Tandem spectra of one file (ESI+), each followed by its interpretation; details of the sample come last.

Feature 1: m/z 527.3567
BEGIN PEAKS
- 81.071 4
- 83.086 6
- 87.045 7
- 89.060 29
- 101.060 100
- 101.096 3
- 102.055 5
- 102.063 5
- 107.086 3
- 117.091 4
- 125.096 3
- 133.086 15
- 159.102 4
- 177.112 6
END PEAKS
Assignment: Ranked ion formulas (unconfirmed): C29H51O8+ (85% of fragment height). If right, neutral C29H50O8, [M+H]+. If C29H51O8+: fragments: 117.091 C6H13O2+, 101.060 C5H9O2+, 87.045 C4H7O2+, 83.086 C6H11+. tR 4.5 min.

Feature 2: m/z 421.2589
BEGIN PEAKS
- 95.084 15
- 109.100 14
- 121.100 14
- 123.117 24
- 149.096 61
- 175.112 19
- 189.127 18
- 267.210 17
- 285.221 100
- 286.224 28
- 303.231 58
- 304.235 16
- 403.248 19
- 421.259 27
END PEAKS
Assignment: Ion C24H37O6+, likely [M+H]+ of C24H36O6; structure open. Confidence 0.83. tR 4.5 min.
Peak formulas, by exact mass: 123.117 C9H15+ | 149.096 C10H13O+ | 175.112 C12H15O+ | 189.127 C13H17O+ | 267.210 C20H27+ | 285.221 C20H29O+ | 303.231 C20H31O2+ | 403.248 C24H35O5+ loss of H2O | 421.259 precursor

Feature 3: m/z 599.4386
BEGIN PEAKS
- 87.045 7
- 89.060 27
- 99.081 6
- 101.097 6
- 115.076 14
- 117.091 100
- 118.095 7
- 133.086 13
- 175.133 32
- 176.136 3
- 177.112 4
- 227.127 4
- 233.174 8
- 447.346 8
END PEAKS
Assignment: Tentatively PPG (10), CC(O)COC(C)COC(C)COC(C)COC(C)COC(C)COC(C)COC(C)COC(C)COC(C)CO or a related isomer (C30H62O11, [M+H]+). Confidence 0.58. tR 4.5 min.
Peak formulas, by exact mass: 87.045 C4H7O2+ | 89.060 C4H9O2+ | 99.081 C6H11O+ | 101.097 C6H13O+ | 115.076 C6H11O2+ | 117.091 C6H13O2+ | 175.133 C9H19O3+ | 233.174 C12H25O4+
Candidates for C30H62O11 [M+H]+, with the chance of each: PPG (10), CC(O)COC(C)COC(C)COC(C)COC(C)COC(C)COC(C)COC(C)COC(C)COC(C)CO: 29% | something else: 71%

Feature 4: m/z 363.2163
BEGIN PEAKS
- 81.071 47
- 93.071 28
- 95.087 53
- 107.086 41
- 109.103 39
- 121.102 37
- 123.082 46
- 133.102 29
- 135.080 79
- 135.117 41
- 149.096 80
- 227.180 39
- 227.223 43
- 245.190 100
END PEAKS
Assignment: Fragments with one fitting formula: 135.117 C10H15+, 121.102 C9H13+, 107.086 C8H11+, 93.071 C7H9+, 81.071 C6H9+. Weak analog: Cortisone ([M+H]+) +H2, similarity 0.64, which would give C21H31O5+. tR 4.5 min.

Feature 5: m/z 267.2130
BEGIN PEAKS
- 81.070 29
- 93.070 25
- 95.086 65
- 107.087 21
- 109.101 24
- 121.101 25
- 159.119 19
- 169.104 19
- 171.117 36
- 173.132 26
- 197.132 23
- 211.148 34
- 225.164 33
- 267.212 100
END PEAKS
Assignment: Fragments with one fitting formula: 121.101 C9H13+, 109.101 C8H13+, 95.086 C7H11+, 93.070 C7H9+, 81.070 C6H9+. tR 4.5 min.

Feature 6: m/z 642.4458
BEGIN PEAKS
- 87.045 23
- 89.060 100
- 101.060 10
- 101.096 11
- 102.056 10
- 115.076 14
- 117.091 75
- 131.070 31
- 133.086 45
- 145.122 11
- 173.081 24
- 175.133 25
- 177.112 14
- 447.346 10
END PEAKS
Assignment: Fragments with one fitting formula: 117.091 C6H13O2+, 115.076 C6H11O2+, 101.096 C6H13O+, 101.060 C5H9O2+, 89.060 C4H9O2+, 87.045 C4H7O2+. Commonly read as 89.060 (polyethylene glycol unit), though other structures fit. Ranked ion formulas (unconfirmed): C35H65NO7P+ (96% of fragment height). tR 4.6 min.

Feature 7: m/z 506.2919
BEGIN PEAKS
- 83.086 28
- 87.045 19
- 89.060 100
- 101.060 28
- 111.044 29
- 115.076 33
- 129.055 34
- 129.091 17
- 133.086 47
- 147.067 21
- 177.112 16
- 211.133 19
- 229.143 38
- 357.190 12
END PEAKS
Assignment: Fragments with one fitting formula: 115.076 C6H11O2+, 111.044 C6H7O2+, 101.060 C5H9O2+, 89.060 C4H9O2+, 87.045 C4H7O2+, 83.086 C6H11+. Commonly read as 89.060 (polyethylene glycol unit), though other structures fit. tR 4.6 min.

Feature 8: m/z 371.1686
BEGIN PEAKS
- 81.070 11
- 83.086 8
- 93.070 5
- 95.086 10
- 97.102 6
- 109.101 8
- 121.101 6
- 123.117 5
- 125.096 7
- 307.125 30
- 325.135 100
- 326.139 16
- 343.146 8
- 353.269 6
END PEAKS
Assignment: Fragments with one fitting formula: 123.117 C9H15+, 121.101 C9H13+, 109.101 C8H13+, 97.102 C7H13+, 95.086 C7H11+, 93.070 C7H9+, 83.086 C6H11+, 81.070 C6H9+. tR 4.7 min.

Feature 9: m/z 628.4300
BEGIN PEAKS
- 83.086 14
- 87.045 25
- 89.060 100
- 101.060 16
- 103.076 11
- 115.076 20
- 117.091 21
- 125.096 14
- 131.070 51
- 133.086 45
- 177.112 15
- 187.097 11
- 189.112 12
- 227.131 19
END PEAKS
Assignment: Fragments with one fitting formula: 125.096 C8H13O+, 117.091 C6H13O2+, 115.076 C6H11O2+, 103.076 C5H11O2+, 101.060 C5H9O2+, 89.060 C4H9O2+, 87.045 C4H7O2+, 83.086 C6H11+. Commonly read as 89.060 (polyethylene glycol unit), though other structures fit. Ranked ion formulas (unconfirmed): C32H64NNaO7P+ (100% of fragment height). tR 4.7 min.

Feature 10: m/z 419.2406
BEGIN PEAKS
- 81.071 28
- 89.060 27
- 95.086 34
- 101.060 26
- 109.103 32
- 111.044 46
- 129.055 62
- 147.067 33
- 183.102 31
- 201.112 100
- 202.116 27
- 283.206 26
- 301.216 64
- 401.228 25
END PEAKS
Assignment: Fragments with one fitting formula: 111.044 C6H7O2+, 101.060 C5H9O2+, 95.086 C7H11+, 89.060 C4H9O2+, 81.071 C6H9+. Commonly read as 89.060 (polyethylene glycol unit), though other structures fit. tR 4.8 min.

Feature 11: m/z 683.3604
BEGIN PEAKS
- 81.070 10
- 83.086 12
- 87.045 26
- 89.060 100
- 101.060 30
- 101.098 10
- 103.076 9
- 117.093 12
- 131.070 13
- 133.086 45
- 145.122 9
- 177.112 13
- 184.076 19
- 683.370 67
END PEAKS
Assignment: Fragments with one fitting formula: 103.076 C5H11O2+, 101.060 C5H9O2+, 89.060 C4H9O2+, 87.045 C4H7O2+, 83.086 C6H11+, 81.070 C6H9+. Commonly read as 89.060 (polyethylene glycol unit), though other structures fit. tR 4.9 min.

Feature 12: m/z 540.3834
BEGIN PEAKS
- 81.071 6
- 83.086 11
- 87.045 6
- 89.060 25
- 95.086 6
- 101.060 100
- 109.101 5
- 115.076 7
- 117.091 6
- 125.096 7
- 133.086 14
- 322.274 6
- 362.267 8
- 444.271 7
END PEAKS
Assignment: Fragments with one fitting formula: 125.096 C8H13O+, 117.091 C6H13O2+, 115.076 C6H11O2+, 109.101 C8H13+, 101.060 C5H9O2+, 95.086 C7H11+, 89.060 C4H9O2+, 87.045 C4H7O2+, 83.086 C6H11+, 81.071 C6H9+. Commonly read as 89.060 (polyethylene glycol unit), though other structures fit. tR 4.9 min.

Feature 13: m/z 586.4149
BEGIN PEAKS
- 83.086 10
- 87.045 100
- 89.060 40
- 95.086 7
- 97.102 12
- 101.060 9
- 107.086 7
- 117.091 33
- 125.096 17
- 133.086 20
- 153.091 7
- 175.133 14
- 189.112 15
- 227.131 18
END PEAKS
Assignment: Best ion formula, uncertain: C28H60NO11+. Confidence 0.59. tR 4.9 min.
Peak formulas, by exact mass: 83.086 C6H11+ | 87.045 C4H7O2+ | 89.060 C4H9O2+ | 95.086 C7H11+ | 97.102 C7H13+ | 101.060 C5H9O2+ | 107.086 C8H11+ | 117.091 C6H13O2+ | 125.096 C8H13O+ | 153.091 C9H13O2+ | 175.133 C9H19O3+ | 189.112 C9H17O4+ | 227.131 C15H17NO+•

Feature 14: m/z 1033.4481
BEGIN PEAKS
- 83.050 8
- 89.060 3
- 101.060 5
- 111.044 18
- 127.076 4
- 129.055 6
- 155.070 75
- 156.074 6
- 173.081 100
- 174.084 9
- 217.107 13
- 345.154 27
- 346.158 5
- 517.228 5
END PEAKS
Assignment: Best ion formula, uncertain: C48H73O24+. Likely class: Carboxylic acids and derivatives. Confidence 0.86. tR 4.9 min.
Peak formulas, by exact mass: 83.050 C5H7O+ | 101.060 C5H9O2+ | 111.044 C6H7O2+ | 129.055 C6H9O3+ | 155.070 C8H11O3+ | 173.081 C8H13O4+ | 217.107 C10H17O5+ | 345.154 C16H25O8+ | 517.228 C24H37O12+
Candidates for C24H36O12 [2M+H]+, with the chance of each: O=C1CCCCC(=O)OCCOC(=O)CCCCC(=O)OCCOC(=O)CCCCC(=O)OCCO1 (in silico): 16% | something else: 84%

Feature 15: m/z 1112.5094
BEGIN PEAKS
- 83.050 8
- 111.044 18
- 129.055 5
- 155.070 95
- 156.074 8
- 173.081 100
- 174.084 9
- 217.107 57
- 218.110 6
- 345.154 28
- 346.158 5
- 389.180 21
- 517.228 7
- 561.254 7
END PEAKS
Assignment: Fragments with one fitting formula: 111.044 C6H7O2+, 83.050 C5H7O+. tR 4.9 min.

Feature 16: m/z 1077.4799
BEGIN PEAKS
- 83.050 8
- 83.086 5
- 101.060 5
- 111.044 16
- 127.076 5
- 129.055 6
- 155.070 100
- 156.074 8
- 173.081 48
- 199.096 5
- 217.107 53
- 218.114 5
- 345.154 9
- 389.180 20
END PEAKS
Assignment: Fragments with one fitting formula: 111.044 C6H7O2+, 83.086 C6H11+, 83.050 C5H7O+. tR 4.9 min.

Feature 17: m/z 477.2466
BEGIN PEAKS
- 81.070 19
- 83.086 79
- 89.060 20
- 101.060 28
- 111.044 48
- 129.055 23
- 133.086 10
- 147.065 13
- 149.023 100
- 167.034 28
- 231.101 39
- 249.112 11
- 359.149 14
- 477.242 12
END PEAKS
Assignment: Best ion formula, uncertain: C26H37O8+. This ion alone may not settle the call. Confidence 0.73. tR 5.0 min.
Peak formulas, by exact mass: 81.070 C6H9+ | 83.086 C6H11+ | 89.060 C4H9O2+ | 101.060 C5H9O2+ | 111.044 C6H7O2+ | 129.055 C6H9O3+ | 147.065 C6H11O4+ | 149.023 C8H5O3+ | 167.034 C8H7O4+ | 231.101 C14H15O3+ | 249.112 C14H17O4+ | 359.149 C20H23O6+

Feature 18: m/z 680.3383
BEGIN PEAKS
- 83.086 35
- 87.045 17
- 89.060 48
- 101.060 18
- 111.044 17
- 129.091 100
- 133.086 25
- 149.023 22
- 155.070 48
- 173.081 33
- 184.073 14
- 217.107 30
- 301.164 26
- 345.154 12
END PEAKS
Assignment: Fragments with one fitting formula: 111.044 C6H7O2+, 101.060 C5H9O2+, 89.060 C4H9O2+, 87.045 C4H7O2+, 83.086 C6H11+. Commonly read as 89.060 (polyethylene glycol unit), though other structures fit. tR 5.0 min.

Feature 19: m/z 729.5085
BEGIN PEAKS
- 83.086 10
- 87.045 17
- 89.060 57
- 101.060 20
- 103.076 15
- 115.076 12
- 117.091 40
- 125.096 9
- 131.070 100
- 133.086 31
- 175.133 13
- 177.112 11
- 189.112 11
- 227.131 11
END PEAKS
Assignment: Fragments with one fitting formula: 117.091 C6H13O2+, 115.076 C6H11O2+, 103.076 C5H11O2+, 101.060 C5H9O2+, 89.060 C4H9O2+, 87.045 C4H7O2+, 83.086 C6H11+. Commonly read as 89.060 (polyethylene glycol unit), though other structures fit. tR 5.0 min.

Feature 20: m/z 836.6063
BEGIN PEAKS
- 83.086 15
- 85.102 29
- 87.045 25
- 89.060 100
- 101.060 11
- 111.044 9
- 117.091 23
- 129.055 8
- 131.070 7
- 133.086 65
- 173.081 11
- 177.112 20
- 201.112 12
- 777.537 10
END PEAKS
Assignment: Fragments with one fitting formula: 117.091 C6H13O2+, 111.044 C6H7O2+, 101.060 C5H9O2+, 89.060 C4H9O2+, 87.045 C4H7O2+, 85.102 C6H13+, 83.086 C6H11+. Commonly read as 89.060 (polyethylene glycol unit), though other structures fit. tR 5.1 min.

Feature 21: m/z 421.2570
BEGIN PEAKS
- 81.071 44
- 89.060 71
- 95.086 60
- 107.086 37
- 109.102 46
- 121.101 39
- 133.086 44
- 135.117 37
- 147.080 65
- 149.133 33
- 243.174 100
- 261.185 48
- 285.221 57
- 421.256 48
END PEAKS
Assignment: Best ion formula, uncertain: C24H37O6+. This ion alone may not settle the call. Confidence 0.85. tR 5.2 min.
Peak formulas, by exact mass: 95.086 C7H11+ | 107.086 C8H11+ | 109.102 C8H13+ | 121.101 C9H13+ | 135.117 C10H15+ | 147.080 C10H11O+ | 149.133 C11H17+ | 243.174 C17H23O+ | 261.185 C17H25O2+ | 285.221 C20H29O+ | 421.256 precursor

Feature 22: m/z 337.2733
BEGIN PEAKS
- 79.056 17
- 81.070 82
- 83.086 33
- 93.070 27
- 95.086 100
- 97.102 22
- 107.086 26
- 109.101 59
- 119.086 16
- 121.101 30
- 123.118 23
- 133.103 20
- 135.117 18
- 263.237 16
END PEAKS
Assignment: Ranked ion formulas (unconfirmed): C21H37O3+ (76% of fragment height). If C21H37O3+: assigned ions: 263.237 C18H31O+, 135.117 C10H15+, 121.101 C9H13+, 119.086 C9H11+, 109.101 C8H13+, 107.086 C8H11+, 97.102 C7H13+, 95.086 C7H11+, 93.070 C7H9+, 83.086 C6H11+, 81.070 C6H9+. tR 5.2 min.

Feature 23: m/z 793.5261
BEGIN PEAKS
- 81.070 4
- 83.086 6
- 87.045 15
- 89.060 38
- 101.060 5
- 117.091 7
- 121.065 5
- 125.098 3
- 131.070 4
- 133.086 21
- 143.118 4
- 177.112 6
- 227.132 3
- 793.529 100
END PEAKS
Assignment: Ion C41H77O14+, likely [M+H]+ of C41H76O14; structure open. A better scan would help confirm this. Confidence 0.70. tR 5.2 min.
Peak formulas, by exact mass: 81.070 C6H9+ | 83.086 C6H11+ | 87.045 C4H7O2+ | 89.060 C4H9O2+ | 101.060 C5H9O2+ | 117.091 C6H13O2+ | 121.065 C8H9O+ | 131.070 C6H11O3+ | 793.529 precursor
Candidates for C41H76O14 [M+H]+, with the chance of each: CCCCCCCCCc1ccc(OCCOCCOCCOCCOCCOCCOCCOCCOCCOCCOCCOCCOCCO)cc1: 20% | CCC(C)CCC(CC)c1ccc(OCCOCCOCCOCCOCCOCCOCCOCCOCCOCCOCCOCCOCCO)cc1: 3% | something else: 77%

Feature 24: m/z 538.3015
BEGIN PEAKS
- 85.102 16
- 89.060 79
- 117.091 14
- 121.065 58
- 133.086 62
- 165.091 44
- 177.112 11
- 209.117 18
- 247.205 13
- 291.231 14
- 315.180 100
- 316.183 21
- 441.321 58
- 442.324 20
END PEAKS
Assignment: Tentatively CCCCCCCCCc1ccc(OCCOCCOCCOCCOCCOS(=O)(=O)O)cc1 or a related isomer (C25H44O9S, [M+NH4]+). Confidence 0.51. tR 5.3 min.
Peak formulas, by exact mass: 85.102 C6H13+ | 89.060 C4H9O2+ | 117.091 C6H13O2+ | 121.065 C8H9O+ | 165.091 C10H13O2+ | 209.117 C12H17O3+ | 247.205 C17H27O+ | 291.231 C19H31O2+ | 315.180 C16H27O6+ | 441.321 C25H45O6+ loss of H3NO3S
Candidates for C25H44O9S [M+NH4]+, with the chance of each: CCCCCCCCCc1ccc(OCCOCCOCCOCCOCCOS(=O)(=O)O)cc1: 29% | CCCCCCC(C)(C)c1ccc(OCCOCCOCCOCCOCCOS(=O)(=O)O)cc1 (in silico): 9% | something else: 62%

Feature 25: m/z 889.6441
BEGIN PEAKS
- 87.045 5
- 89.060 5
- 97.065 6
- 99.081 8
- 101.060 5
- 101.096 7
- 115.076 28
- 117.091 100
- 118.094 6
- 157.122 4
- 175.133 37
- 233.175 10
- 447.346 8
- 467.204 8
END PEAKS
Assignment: Likely CC(O)COC(C)COC(C)COC(C)COC(C)COC(C)COC(C)COC(C)COC(C)COC(C)COC(C)COC(C)COC(C)COC(C)COC(C)CO (C45H92O16, [M+H]+). Likely class: Organooxygen compounds. Confidence 0.73. tR 5.4 min.
Peak formulas, by exact mass: 87.045 C4H7O2+ | 89.060 C4H9O2+ | 97.065 C6H9O+ | 99.081 C6H11O+ | 101.060 C5H9O2+ | 101.096 C6H13O+ | 115.076 C6H11O2+ | 117.091 C6H13O2+ | 157.122 C9H17O2+ | 175.133 C9H19O3+ | 233.175 C12H25O4+ | 447.346 C28H47O4+
Candidates for C45H92O16 [M+H]+, with the chance of each: CC(O)COC(C)COC(C)COC(C)COC(C)COC(C)COC(C)COC(C)COC(C)COC(C)COC(C)COC(C)COC(C)COC(C)COC(C)CO: 73% | something else: 27%

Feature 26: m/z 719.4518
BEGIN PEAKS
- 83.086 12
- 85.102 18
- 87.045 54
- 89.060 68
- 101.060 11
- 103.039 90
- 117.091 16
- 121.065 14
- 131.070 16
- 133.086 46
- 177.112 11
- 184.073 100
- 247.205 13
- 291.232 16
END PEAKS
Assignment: Fragments with one fitting formula: 121.065 C8H9O+, 117.091 C6H13O2+, 103.039 C4H7O3+, 101.060 C5H9O2+, 89.060 C4H9O2+, 87.045 C4H7O2+, 85.102 C6H13+, 83.086 C6H11+. Commonly read as 89.060 (polyethylene glycol unit), though other structures fit. tR 5.4 min.

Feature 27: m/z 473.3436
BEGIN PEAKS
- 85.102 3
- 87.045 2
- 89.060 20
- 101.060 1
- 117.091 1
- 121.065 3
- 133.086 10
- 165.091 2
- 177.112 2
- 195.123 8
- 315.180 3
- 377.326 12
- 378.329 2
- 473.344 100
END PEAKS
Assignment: Tentatively Hexaethylene glycol monododecyl ether, CCCCCCCCCCCCOCCOCCOCCOCCOCCOCCO or a related isomer (C24H50O7, [M+Na]+). Likely class: Organooxygen compounds. This ion alone may not settle the call. Confidence 0.52. tR 5.6 min.
Peak formulas, by exact mass: 85.102 C6H13+ | 87.045 C4H7O2+ | 101.060 C5H9O2+ | 117.091 C6H13O2+ | 121.065 C8H9O+ | 165.091 C10H13O2+ | 195.123 C8H19O5+ | 315.180 C14H28NaO6+ | 377.326 C21H45O5+ loss of C3H5NaO2 | 473.344 precursor

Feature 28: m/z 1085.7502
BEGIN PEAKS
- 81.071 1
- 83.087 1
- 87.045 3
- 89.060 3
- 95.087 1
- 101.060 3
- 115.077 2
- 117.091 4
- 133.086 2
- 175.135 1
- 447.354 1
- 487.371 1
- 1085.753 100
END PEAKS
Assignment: Best ion formula, uncertain: C54H110NaO19+. Confidence 0.54. tR 5.7 min.
Peak formulas, by exact mass: 81.071 C6H9+ | 83.087 C6H11+ | 87.045 C4H7O2+ | 89.060 C4H9O2+ | 101.060 C5H9O2+ | 117.091 C6H13O2+ | 1085.753 precursor
Candidates for C54H110O19 [M+Na]+, with the chance of each: CC(O)COC(C)COC(C)COC(C)COC(C)COC(C)COC(C)COC(C)COC(C)COC(C)COC(C)COC(C)COC(C)COC(C)COC(C)COC(C)COC(C)COC(C)CO: 23% | something else: 77%

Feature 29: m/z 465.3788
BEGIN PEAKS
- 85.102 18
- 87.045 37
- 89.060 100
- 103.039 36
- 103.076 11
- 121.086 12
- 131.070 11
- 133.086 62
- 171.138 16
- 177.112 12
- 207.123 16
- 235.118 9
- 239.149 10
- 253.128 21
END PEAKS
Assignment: Ion C25H53O7+, likely [M+H]+ of C25H52O7; structure open. Likely class: Organooxygen compounds. A better scan would help confirm this. Confidence 0.92. tR 5.7 min.
Peak formulas, by exact mass: 85.102 C6H13+ | 87.045 C4H7O2+ | 103.039 C4H7O3+ | 103.076 C5H11O2+ | 121.086 C5H13O3+ | 131.070 C6H11O3+ | 171.138 C10H19O2+ | 207.123 C9H19O5+ | 235.118 C10H19O6+ | 239.149 C10H23O6+ | 253.128 C10H21O7+
Candidates for C25H52O7 [M+H]+, with the chance of each: CCCCCCCCCCCCCOCCOCCOCCOCCOCCOCCO: 30% | CC(C)CCCCCCCCCCOCCOCCOCCOCCOCCOCCO: 4% | something else: 66%

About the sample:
Sample origin: Homo sapiens
MS platform: Q Exactive
Preparation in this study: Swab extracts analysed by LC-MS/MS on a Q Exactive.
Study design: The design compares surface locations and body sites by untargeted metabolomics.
Sample metadata: area: right; material: skin swab
Project: MS Human habitat Group 3
Tags: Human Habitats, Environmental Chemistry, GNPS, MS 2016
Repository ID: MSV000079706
